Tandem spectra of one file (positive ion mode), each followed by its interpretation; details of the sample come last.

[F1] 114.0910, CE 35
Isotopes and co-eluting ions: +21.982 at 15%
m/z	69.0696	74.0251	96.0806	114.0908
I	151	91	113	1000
Ion C6H12NO+, likely [M+H]+ of C6H11NO; structure open. It comes off at 0.9 min.
Structure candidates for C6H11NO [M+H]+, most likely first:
Caprolactam, OC1=NCCCCC1, p=34%
2-amino-1-(2-methylcyclopropyl)ethanone, CC1CC1C(=O)CN, p=7%
Cyclohexanone oxime, ON=C1CCCCC1, p=5%
something else, p=54%
Peaks:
114.0908 precursor
96.0806 C6H10N+ loss of H2O
69.0696 C5H9+ loss of CH3NO

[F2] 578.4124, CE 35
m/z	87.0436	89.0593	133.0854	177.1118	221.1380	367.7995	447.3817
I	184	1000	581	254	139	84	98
Unknown. The spectrum may be mixed. It comes off at 0.8 min.

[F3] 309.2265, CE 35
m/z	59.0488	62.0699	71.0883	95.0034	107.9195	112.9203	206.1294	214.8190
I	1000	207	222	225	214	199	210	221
[M+H]+ of C15H32O6; best candidate, uncertain: PPG (5), CC(O)COC(C)COC(C)COC(C)COC(C)CO. Some main peaks are unassigned, so the spectrum may be mixed. It comes off at 0.8 min.

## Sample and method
Sample origin: Homo sapiens
Mass spectrometer: Obitrap ID-X Tribrid
Sample metadata: method: HILIC, positive ESI, metabolomics; time: 2-10 days (fresh, pre-placement); material: tibial bone; decomposition stage: Fresh; clinical group: deceased body donor
Dataset: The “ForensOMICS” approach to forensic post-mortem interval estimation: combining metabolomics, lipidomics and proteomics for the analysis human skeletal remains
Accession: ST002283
